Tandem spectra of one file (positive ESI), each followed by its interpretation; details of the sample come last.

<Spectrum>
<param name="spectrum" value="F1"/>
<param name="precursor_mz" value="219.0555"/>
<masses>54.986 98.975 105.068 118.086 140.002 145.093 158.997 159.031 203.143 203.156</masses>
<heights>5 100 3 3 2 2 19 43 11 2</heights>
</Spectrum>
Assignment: Likely metal adduct ion. Confidence 0.50. It comes off at 3.8 min.

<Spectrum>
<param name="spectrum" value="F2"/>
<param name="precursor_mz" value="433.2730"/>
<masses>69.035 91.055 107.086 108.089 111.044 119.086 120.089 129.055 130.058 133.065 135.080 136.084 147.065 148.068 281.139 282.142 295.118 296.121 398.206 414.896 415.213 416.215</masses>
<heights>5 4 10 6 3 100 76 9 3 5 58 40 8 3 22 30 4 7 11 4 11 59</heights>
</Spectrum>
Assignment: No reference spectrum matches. Formula: undetermined. Small ions: 119.086 C9H11+, 107.086 C8H11+. It comes off at 0.7 min.

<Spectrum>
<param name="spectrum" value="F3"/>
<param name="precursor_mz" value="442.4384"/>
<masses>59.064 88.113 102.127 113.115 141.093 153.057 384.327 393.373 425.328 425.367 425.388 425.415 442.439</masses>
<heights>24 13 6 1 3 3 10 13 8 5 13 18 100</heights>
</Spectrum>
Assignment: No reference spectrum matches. Formula: undetermined. Precursor loses NH3 to 425.415. Small ions: 102.127 C6H16N+, 88.113 C5H14N+. It comes off at 5.3 min.

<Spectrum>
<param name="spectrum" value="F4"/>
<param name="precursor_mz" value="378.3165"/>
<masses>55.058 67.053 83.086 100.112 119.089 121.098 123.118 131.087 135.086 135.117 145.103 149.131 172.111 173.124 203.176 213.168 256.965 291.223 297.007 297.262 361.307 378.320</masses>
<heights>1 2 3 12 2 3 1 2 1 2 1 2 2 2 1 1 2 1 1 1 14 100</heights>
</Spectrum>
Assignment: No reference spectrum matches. Formula: undetermined. Small ions: 135.117 C10H15+, 131.087 C10H11+, 100.112 C6H14N+, 83.086 C6H11+. It comes off at 5.3 min.

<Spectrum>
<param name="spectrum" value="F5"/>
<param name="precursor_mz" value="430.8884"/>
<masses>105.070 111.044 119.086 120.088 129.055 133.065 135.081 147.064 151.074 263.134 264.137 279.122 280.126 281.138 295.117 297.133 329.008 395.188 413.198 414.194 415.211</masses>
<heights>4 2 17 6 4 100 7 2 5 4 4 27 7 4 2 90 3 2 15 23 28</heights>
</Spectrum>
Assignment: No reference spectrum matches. Formula: undetermined. Small ions: 135.081 C9H11O+, 119.086 C9H11+. It comes off at 0.7 min.

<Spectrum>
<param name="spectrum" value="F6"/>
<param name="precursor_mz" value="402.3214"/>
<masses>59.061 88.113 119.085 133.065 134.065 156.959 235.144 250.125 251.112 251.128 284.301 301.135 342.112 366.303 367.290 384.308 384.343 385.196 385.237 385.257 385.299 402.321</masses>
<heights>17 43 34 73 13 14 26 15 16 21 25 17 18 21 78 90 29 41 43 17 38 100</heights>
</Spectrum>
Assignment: Ion formula probably C22H44NO5+. It comes off at 1.2 min.

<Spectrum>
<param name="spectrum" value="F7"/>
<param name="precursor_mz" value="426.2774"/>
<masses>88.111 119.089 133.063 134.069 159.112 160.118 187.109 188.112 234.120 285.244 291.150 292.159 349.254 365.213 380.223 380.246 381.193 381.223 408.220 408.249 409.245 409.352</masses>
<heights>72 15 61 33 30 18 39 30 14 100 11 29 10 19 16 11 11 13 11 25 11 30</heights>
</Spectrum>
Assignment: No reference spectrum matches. Tentative formulas, best first: C22H40N3O3S+ (score 0.09, explains 62%). Small ions: 88.111 C5H14N+. It comes off at 1.2 min.

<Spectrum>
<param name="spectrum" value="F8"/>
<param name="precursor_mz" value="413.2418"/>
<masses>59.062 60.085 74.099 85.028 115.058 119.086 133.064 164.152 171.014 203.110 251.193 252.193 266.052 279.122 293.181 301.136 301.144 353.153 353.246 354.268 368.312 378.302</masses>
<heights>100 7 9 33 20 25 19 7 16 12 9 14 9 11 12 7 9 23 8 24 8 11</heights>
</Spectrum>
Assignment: Ion formula probably C24H33N2O4+. Confidence 0.56. It comes off at 1.5 min.
Peak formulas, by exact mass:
59.062 C2H7N2+
85.028 C4H5O2+
119.086 C9H11+
133.064 C9H9O+
301.144 C18H21O4+

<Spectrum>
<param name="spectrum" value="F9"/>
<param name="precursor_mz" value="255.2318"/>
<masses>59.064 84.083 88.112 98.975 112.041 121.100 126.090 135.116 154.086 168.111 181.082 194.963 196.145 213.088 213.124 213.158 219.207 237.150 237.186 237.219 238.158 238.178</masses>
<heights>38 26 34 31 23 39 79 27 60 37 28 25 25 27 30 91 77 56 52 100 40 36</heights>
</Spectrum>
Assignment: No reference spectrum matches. Formula: undetermined. It comes off at 0.2 min.

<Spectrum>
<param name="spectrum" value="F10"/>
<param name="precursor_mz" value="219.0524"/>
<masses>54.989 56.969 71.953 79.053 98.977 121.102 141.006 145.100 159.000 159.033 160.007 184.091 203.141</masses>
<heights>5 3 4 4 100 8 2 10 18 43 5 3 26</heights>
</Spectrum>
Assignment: Likely metal adduct ion. Confidence 0.60. It comes off at 5.0 min.

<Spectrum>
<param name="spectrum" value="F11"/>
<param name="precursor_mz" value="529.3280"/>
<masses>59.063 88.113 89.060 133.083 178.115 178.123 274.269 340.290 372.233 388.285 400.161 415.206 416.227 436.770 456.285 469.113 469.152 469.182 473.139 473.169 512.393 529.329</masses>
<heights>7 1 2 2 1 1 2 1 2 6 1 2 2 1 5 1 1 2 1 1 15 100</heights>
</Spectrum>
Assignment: Ion formula probably C30H45N2O6+. This ion alone may not settle the call. It comes off at 1.2 min.

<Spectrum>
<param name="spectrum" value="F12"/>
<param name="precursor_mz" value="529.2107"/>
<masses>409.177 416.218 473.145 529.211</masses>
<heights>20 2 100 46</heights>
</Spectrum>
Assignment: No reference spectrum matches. Tentative formulas, best first: C32H30N2NaO4+ (score 0.35, explains 82%). It comes off at 0.9 min.

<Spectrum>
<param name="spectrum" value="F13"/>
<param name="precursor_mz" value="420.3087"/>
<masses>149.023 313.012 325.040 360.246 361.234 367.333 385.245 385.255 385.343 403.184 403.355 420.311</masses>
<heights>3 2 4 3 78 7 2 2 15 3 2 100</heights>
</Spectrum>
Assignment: A weak lead: CAR 16:1, C23H43NO4, [M+Na]+. This ion alone may not settle the call. Confidence 0.65. It comes off at 1.2 min.
Peak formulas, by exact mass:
361.234 C20H34NaO4+ (C3H9N lost)
420.311 C23H43NNaO4+ (precursor)

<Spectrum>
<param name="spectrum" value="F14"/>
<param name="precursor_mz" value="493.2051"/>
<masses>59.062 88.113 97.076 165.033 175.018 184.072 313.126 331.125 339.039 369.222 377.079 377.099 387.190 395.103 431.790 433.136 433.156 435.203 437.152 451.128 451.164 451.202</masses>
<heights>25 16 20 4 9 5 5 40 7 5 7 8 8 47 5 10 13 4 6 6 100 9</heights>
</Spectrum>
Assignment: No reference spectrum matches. Formula: undetermined. Small ions: 97.076 C5H9N2+, 88.113 C5H14N+. It comes off at 0.9 min.

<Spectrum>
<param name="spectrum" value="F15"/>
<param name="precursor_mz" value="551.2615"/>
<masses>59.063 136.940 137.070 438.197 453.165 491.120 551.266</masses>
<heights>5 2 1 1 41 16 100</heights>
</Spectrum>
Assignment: Ion formula probably C24H45N2O8P2+. This ion alone may not settle the call. Confidence 0.64. It comes off at 0.9 min.
Peak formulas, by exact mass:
453.165 C18H33NO8P2+•
551.266 C24H45N2O8P2+ (precursor)

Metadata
Organism or sample type: Mus musculus
Material: sciatic nerve
Strain: C57BL/6
Time: 24 weeks of age
Treatment: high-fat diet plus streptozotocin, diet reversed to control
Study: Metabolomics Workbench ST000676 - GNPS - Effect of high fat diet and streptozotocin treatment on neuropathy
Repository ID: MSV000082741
